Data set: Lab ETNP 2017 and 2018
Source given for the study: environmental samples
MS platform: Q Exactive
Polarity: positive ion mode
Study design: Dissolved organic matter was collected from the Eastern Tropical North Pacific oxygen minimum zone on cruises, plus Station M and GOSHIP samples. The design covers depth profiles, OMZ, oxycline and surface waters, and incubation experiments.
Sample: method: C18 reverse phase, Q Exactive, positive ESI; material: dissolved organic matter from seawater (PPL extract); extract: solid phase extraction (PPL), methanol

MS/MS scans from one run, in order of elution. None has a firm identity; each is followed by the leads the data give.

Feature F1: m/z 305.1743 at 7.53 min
strong (>30%): 269.0919 287.1017 305.1724 [C18H25O4+ precursor] 287.1624 259.1692 [C17H23O2+] 217.1588 [C15H21O+]
medium (5-30%): 245.1532 [C16H21O2+] 109.0649 [C7H9O+] 241.1588 [C17H21O+] 145.1013 [C11H13+] 199.1483 [C15H19+] 269.1509 161.0961 [C11H13O+] 171.1163 [C13H15+] 119.0855 [C9H11+] 201.1277 [C14H17O+] 121.1012 [C9H13+] 133.1013 [C10H13+] 159.1169 [C12H15+] 187.1124 [C13H15O+] 185.1324 [C14H17+] 173.1321 [C13H17+]
Assignment: The ion is C18H25O4+. (p = 1.00)

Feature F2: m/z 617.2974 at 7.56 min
strong (>30%): 617.2996 [C34H41N4O7+ precursor]
medium (5-30%): 557.2776 168.1384 [C10H18NO+]
weak (<5%): 98.0966 [C6H12N+] 95.0490 [C6H7O+] 81.0700 [C6H9+] 183.1164 [C14H15+] 585.8055 147.0810 [C10H11O+] 322.3831 163.1113 [C11H15O+] 585.2599 129.0297 [C4H5N2O3+] 266.1103
Assignment: Ion formula probably C34H41N4O7+. (p = 0.55)

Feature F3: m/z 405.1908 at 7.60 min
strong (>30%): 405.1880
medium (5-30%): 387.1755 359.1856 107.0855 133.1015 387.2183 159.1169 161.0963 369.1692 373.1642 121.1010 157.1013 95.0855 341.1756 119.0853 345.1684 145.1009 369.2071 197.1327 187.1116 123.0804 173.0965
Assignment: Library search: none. No formula scored well. Precursor loses CH4O to 373.1642, 2 H2O to 369.1692, CH2O2 to 359.1856, CH2O2 + H2O to 341.1756. By mass alone: 159.1169 C12H15+, 157.1013 C12H13+, 145.1009 C11H13+, 133.1015 C10H13+, 123.0804 C8H11O+, 121.1010 C9H13+, 119.0853 C9H11+, 107.0855 C8H11+, 95.0855 C7H11+.

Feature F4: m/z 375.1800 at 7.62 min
strong (>30%): 375.1786 [C21H27O6+ precursor]
medium (5-30%): 357.1678 357.2006 95.0855 [C7H11+] 107.0856 [C8H11+] 269.1532 [C18H21O2+] 145.1010 [C11H13+] 157.1012 [C12H13+] 283.1693 [C19H23O2+] 131.0857 [C10H11+] 339.1591 [C21H23O4+] 133.1010 [C10H13+] 311.2004 311.1642 [C20H23O3+] 119.0856 [C9H11+] 213.1273 [C15H17O+] 149.0964 [C10H13O+] 187.1113 [C13H15O+] 329.1754 [C20H25O4+] 195.1170 [C15H15+] 109.0651 [C7H9O+] 109.1012 [C8H13+]
Assignment: The ion is C21H27O6+. (p = 0.99)

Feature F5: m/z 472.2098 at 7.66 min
strong (>30%): 247.0885 [C15H16ClO+] 171.0804 [C12H11O+] 197.0961 [C14H13O+] 211.1117 [C15H15O+] 107.0492 [C7H7O+] 221.0962 [C16H13O+]
medium (5-30%): 173.0961 [C12H13O+] 95.0493 [C6H7O+] 241.0632 [C12H14ClO3+] 419.1618 [C23H28ClO5+] 155.0705 [C8H11O3+] 347.1644 [C20H26ClNO2+•] 265.0992 [C15H18ClO2+] 193.1004 [C15H13+] 215.1064 [C14H15O2+] 365.1754 [C20H28ClNO3+•] 187.1117 [C13H15O+] 313.1198 [C16H22ClO4+] 237.1270 [C17H17O+] 401.1512 [C23H26ClO4+] 235.1114 [C17H15O+] 257.0721 [C16H14ClO+]
Assignment: Ion formula probably C23H35ClNO7+. (p = 0.65)

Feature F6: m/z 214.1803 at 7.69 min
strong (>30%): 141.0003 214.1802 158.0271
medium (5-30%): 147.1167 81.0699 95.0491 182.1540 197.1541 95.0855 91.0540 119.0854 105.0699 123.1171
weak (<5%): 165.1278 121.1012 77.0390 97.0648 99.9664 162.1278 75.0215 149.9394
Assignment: Ion C12H24NO2+, likely [M+H]+ of C12H23NO2; structure open.

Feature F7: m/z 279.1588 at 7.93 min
strong (>30%): 261.1482 233.1533 279.1575 [C14H24NaO4+ precursor]
medium (5-30%): 219.1376 [C14H19O2+] 149.0234 215.1427 119.0855 [C9H11+] 199.1157 159.1167 [C12H15+] 243.1377 201.1265 [C14H17O+] 147.1165 [C11H15+] 187.1483 [C14H19+] 95.0856 [C7H11+] 105.0699 [C8H9+] 173.1323 [C13H17+] 93.0698 [C7H9+] 107.0856 [C8H11+] 81.0701 [C6H9+] 133.1013 [C10H13+] 149.1324 [C11H17+] 121.1013 [C9H13+]
Assignment: Ion formula probably C14H24NaO4+. (p = 0.74)

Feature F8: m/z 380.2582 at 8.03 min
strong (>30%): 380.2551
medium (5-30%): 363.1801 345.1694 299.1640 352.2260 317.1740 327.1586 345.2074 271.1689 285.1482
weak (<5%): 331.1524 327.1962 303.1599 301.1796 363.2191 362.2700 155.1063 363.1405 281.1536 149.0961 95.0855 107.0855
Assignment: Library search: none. No formula scored well. Precursor loses C2H4 to 352.2260. By mass alone: 155.1063 C9H15O2+, 149.0961 C10H13O+, 107.0855 C8H11+, 95.0855 C7H11+.
